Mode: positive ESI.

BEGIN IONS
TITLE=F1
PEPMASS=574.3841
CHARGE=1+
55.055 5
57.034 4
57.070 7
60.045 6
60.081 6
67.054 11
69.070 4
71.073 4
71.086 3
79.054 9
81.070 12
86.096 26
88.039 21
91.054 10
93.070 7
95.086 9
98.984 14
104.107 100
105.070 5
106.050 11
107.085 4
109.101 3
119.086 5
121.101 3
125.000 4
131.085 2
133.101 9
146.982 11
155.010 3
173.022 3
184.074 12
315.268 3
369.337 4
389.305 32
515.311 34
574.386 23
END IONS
Probably LPC 20:0, C28H58NO7P, as [M+Na]+. Confidence 0.79. Retention time: 3.2 min.
Peaks:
- 55.055: C4H7+
- 57.070: C4H9+
- 60.045: C2H6NO+
- 60.081: C3H10N+
- 67.054: C5H7+
- 79.054: C6H7+
- 81.070: C6H9+
- 86.096: C5H12N+
- 88.039: C3H6NO2+
- 91.054: C7H7+
- 93.070: C7H9+
- 95.086: C7H11+
- 104.107: C5H14NO+
- 105.070: C8H9+
- 106.050: C3H8NO3+
- 119.086: C9H11+
- 133.101: C10H13+
- 146.982: C2H5NaO4P+
- 389.305: C25H41O3+ (loss of C3H17NNaO4P)
- 515.311: C25H49NaO7P+ (loss of C3H9N)
- 574.386: precursor

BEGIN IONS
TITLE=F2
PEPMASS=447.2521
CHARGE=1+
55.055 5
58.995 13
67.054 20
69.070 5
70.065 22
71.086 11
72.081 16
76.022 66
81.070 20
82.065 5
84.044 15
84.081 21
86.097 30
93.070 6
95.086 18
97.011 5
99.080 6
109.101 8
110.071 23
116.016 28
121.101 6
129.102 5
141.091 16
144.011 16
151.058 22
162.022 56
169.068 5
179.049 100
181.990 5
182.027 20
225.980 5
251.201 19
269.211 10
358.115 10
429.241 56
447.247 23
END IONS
C21H39N2O6S+; most likely C21H38N2O6S as [M+H]+. No structure assigned. Confidence 0.74. Retention time: 2.5 min.
Peaks:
- 55.055: C4H7+
- 58.995: C2H3S+
- 67.054: C5H7+
- 69.070: C5H9+
- 70.065: C4H8N+
- 71.086: C5H11+
- 72.081: C4H10N+
- 76.022: C2H6NS+
- 81.070: C6H9+
- 82.065: C5H8N+
- 84.044: C4H6NO+
- 84.081: C5H10N+
- 86.097: C5H12N+
- 93.070: C7H9+
- 95.086: C7H11+
- 97.011: C5H5S+
- 99.080: C6H11O+
- 109.101: C8H13+
- 116.016: C4H6NOS+
- 121.101: C9H13+
- 129.102: C6H13N2O+
- 141.091: C8H13O2+
- 144.011: C5H6NO2S+
- 151.058: C9H11S+
- 162.022: C5H8NO3S+
- 169.068: C9H13OS+
- 181.990: C7H4NO3S+
- 182.027: C8H8NO2S+
- 251.201: C16H27O2+ (loss of C5H12N2O4S)
- 269.211: C16H29O3+ (loss of C5H10N2O3S)
- 429.241: C21H37N2O5S+ (loss of H2O)
Possible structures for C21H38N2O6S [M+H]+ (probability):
- 0.13 O=C(O)CCCCCCCCCCCCCCC(=O)NC(CS)C(=O)NCC(=O)O (in silico)
- 0.87 none of these

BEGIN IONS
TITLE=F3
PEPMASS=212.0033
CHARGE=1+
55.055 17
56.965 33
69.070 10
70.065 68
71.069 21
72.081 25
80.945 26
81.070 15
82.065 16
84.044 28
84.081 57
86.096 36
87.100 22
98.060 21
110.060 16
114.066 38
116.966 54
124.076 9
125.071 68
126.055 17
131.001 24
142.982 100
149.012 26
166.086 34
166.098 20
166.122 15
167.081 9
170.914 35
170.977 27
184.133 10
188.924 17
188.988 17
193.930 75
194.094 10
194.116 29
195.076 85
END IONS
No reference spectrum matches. No confident formula. Retention time: 1.7 min.

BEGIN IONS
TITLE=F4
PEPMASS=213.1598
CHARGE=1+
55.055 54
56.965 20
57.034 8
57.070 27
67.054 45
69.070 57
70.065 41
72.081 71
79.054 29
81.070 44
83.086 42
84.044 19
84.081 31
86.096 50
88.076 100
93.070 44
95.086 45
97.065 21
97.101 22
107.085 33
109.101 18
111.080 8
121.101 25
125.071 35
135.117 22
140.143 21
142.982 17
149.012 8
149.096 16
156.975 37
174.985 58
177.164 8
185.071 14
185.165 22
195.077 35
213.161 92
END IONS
C11H21N2O2+; most likely C11H20N2O2 as [M+H]+. No structure assigned. Confidence 0.73. Retention time: 1.6 min.
Peaks:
- 55.055: C4H7+ (loss of C7H14N2O2)
- 57.034: C3H5O+ (loss of C8H16N2O)
- 57.070: C4H9+ (loss of C7H12N2O2)
- 67.054: C5H7+ (loss of C6H14N2O2)
- 69.070: C5H9+ (loss of C6H12N2O2)
- 70.065: C4H8N+ (loss of C7H13NO2)
- 72.081: C4H10N+ (loss of C7H11NO2)
- 79.054: C6H7+ (loss of C5H14N2O2)
- 81.070: C6H9+ (loss of C5H12N2O2)
- 83.086: C6H11+ (loss of C5H10N2O2)
- 84.044: C4H6NO+ (loss of C7H15NO)
- 84.081: C5H10N+ (loss of C6H11NO2)
- 86.096: C5H12N+ (loss of C6H9NO2)
- 88.076: C4H10NO+ (loss of C7H11NO)
- 93.070: C7H9+ (loss of C4H12N2O2)
- 95.086: C7H11+ (loss of C4H10N2O2)
- 97.065: C6H9O+ (loss of C5H12N2O)
- 97.101: C7H13+ (loss of C4H8N2O2)
- 107.085: C8H11+ (loss of C3H10N2O2)
- 109.101: C8H13+ (loss of C3H8N2O2)
- 111.080: C7H11O+ (loss of C4H10N2O)
- 121.101: C9H13+ (loss of C2H8N2O2)
- 125.071: C6H9N2O+ (loss of C5H12O)
- 135.117: C10H15+ (loss of CH6N2O2)
- 140.143: C9H18N+ (loss of C2H3NO2)
- 149.096: C10H13O+ (loss of CH8N2O)
- 185.165: C10H21N2O+ (loss of CO)
- 213.161: precursor

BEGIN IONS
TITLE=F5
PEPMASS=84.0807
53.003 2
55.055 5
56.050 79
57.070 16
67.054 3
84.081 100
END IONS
Composition C5H10N+; not identified further. A better scan would help confirm this. Confidence 0.98. Retention time: 0.2 min.
Peaks:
- 55.055: C4H7+ (loss of CH3N)
- 56.050: C3H6N+ (loss of C2H4)
- 57.070: C4H9+ (loss of HCN)
- 67.054: C5H7+ (loss of NH3)
- 84.081: precursor

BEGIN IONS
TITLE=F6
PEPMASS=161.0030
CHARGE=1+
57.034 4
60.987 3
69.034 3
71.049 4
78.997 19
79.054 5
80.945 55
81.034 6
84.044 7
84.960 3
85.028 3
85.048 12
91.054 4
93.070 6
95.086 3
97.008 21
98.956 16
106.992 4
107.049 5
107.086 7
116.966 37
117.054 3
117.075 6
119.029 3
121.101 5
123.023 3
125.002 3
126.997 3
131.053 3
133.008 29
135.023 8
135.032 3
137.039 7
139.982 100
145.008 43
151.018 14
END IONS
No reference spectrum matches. No confident formula. Neutral losses: CO to 133.008. Retention time: 1.2 min.

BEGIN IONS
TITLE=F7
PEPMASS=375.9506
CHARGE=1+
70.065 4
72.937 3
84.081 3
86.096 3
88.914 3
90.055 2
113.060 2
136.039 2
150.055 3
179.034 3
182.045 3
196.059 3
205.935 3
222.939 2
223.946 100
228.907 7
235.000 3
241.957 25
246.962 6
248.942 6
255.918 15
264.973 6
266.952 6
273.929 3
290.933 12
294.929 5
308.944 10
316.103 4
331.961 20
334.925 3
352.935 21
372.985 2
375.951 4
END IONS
Likely inorganic or metal-containing ion. Confidence 0.80. Retention time: 2.5 min.

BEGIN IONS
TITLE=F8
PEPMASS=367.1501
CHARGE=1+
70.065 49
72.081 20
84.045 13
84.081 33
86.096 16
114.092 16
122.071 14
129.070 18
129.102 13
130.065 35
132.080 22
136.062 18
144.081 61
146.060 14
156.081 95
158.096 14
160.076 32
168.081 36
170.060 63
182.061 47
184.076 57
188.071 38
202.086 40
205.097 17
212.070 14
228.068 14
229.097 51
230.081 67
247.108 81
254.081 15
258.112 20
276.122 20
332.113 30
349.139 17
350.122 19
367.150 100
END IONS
The ion at 184.076 would be the monomer if this is a proton-bound dimer. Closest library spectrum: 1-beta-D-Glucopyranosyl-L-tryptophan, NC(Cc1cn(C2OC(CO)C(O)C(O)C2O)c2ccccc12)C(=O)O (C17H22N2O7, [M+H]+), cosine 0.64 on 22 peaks; too weak to name it. Formula candidates: C17H23N2O7+ (score 0.91, explains 95%). If right, neutral C17H22N2O7, [M+H]+. Under C17H23N2O7+: fragment formulas: 350.122 C17H20NO7+, 349.139 C17H21N2O6+, 332.113 C17H18NO6+, 276.122 C15H18NO4+, 258.112 C15H16NO3+, 254.081 C15H12NO3+, 247.108 C13H15N2O3+, 230.081 C13H12NO3+, 229.097 C13H13N2O2+, 205.097 C11H13N2O2+, 202.086 C12H12NO2+, 188.071 C11H10NO2+, 184.076 C12H10NO+, 182.061 C12H8NO+, 170.060 C11H8NO+, 168.081 C12H10N+, 160.076 C10H10NO+, 158.096 C11H12N+, 156.081 C11H10N+, 146.060 C9H8NO+, 144.081 C10H10N+, 132.080 C9H10N+, 130.065 C9H8N+, 129.102 C6H13N2O+, 129.070 C10H9+, 114.092 C6H12NO+, 86.096 C5H12N+, 84.081 C5H10N+, 84.045 C4H6NO+, 72.081 C4H10N+, 70.065 C4H8N+. Neutral losses: H2O to 349.139, H2O + NH3 to 332.113, C6H10O5 to 205.097. Retention time: 0.5 min.

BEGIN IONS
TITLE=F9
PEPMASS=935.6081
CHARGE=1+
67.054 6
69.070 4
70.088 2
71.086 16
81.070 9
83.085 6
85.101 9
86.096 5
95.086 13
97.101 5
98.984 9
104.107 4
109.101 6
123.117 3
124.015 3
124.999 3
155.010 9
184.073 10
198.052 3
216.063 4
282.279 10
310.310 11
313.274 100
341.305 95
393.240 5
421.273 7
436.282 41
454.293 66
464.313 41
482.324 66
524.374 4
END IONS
A weak lead: LPC 14:0, C22H46NO7P, [2M+H]+. Another ion of the same compound would help confirm this. Confidence 0.56. Retention time: 3.1 min.
Peaks:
- 67.054: C5H7+
- 69.070: C5H9+
- 71.086: C5H11+
- 81.070: C6H9+
- 83.085: C6H11+
- 85.101: C6H13+
- 86.096: C5H12N+
- 95.086: C7H11+
- 97.101: C7H13+
- 98.984: H4O4P+
- 104.107: C5H14NO+
- 109.101: C8H13+
- 155.010: C3H8O5P+
- 184.073: C5H15NO4P+
- 216.063: C5H15NO6P+
- 282.279: C18H36NO+
- 310.310: C20H40NO+
- 313.274: C19H37O3+
- 341.305: C21H41O3+
- 393.240: C19H38O6P+
- 436.282: C21H43NO6P+
- 454.293: C21H45NO7P+
- 464.313: C23H47NO6P+
- 482.324: C23H49NO7P+

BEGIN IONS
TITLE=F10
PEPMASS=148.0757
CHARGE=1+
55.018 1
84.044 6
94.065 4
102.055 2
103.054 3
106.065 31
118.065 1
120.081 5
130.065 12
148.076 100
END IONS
[M+H]+ of C9H9NO, probably O=C1CCc2ccccc2N1. Likely class: Quinolines and derivatives. Confidence 0.72. Retention time: 2.4 min.
Peaks:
- 84.044: C4H6NO+ (loss of C5H4)
- 94.065: C6H8N+ (loss of C3H2O)
- 103.054: C8H7+ (loss of CH3NO)
- 106.065: C7H8N+ (loss of C2H2O)
- 120.081: C8H10N+ (loss of CO)
- 130.065: C9H8N+ (loss of H2O)
- 148.076: precursor
Possible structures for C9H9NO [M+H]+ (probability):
- 0.72 O=C1CCc2ccccc2N1
- 0.28 none of these

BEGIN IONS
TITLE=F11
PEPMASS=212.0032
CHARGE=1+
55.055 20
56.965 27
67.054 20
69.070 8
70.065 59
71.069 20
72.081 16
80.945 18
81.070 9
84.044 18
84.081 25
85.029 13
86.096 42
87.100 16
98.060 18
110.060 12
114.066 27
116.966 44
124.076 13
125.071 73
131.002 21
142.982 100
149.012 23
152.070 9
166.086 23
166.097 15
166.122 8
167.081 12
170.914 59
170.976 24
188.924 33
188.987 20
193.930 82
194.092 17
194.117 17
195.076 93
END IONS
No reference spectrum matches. No confident formula. Small ions: 85.029 C4H5O2+. Retention time: 1.2 min.

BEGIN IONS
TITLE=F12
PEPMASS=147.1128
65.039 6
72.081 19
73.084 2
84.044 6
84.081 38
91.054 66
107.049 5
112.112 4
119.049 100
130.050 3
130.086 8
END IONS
Composition C6H15N2O2+; not identified further. Some main peaks are unassigned, so the spectrum may be mixed. Retention time: 0.5 min.

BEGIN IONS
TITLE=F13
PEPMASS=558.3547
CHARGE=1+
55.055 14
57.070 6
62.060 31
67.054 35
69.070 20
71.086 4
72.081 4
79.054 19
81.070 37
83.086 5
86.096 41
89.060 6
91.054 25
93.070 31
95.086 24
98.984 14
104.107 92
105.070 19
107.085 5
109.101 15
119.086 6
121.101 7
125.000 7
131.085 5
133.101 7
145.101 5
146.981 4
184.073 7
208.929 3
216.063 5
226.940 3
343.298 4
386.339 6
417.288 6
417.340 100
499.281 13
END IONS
Tentative composition C27H54NNaO7P+. Another ion of the same compound would help confirm this. Confidence 0.51. Retention time: 3.1 min.
Peaks:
- 55.055: C4H7+
- 57.070: C4H9+
- 62.060: C2H8NO+
- 67.054: C5H7+
- 69.070: C5H9+
- 72.081: C4H10N+
- 79.054: C6H7+
- 81.070: C6H9+
- 83.086: C6H11+
- 86.096: C5H12N+
- 91.054: C7H7+
- 93.070: C7H9+
- 95.086: C7H11+
- 104.107: C5H14NO+
- 105.070: C8H9+
- 107.085: C8H11+
- 109.101: C8H13+
- 119.086: C9H11+
- 121.101: C9H13+
- 131.085: C10H11+
- 133.101: C10H13+
- 145.101: C11H13+
- 343.298: C22H40NaO+
- 386.339: C24H45NNaO+ (loss of C3H9O6P)
- 499.281: C24H45NaO7P+ (loss of C3H9N)

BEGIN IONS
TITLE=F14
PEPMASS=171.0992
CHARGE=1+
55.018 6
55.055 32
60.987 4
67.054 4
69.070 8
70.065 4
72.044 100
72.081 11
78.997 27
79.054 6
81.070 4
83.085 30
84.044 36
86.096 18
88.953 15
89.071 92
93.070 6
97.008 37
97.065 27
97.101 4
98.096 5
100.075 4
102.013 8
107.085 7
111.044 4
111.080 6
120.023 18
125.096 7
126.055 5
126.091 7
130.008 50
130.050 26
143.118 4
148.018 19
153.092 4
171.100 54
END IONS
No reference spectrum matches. No confident formula. Small ions: 126.091 C7H12NO+, 98.096 C6H12N+, 97.065 C6H9O+. Retention time: 2.2 min.

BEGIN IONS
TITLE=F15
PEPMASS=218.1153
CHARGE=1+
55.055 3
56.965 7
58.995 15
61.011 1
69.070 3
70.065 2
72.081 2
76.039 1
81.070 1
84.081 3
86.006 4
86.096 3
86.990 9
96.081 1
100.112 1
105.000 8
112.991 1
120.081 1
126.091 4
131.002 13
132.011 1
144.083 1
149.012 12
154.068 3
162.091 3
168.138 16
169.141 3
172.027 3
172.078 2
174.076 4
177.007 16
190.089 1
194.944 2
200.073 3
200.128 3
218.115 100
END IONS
Composition C11H17NNaO2+; not identified further. Another ion of the same compound would help confirm this. Retention time: 2.4 min.

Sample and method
Organism: Mus musculus
MS platform: Q Exactive
Preparation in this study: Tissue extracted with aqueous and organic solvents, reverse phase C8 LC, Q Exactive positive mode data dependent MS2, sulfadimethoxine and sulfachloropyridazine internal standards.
Health: Chagas disease
Material: small intestine tissue
Treatment: Trypanosoma cruzi infection
Setting: ileum
Distance from anus: 10 cm
Time: 89 days post infection
Method: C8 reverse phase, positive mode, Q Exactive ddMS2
Data set: Mice GIMap Small-Intestine Positive
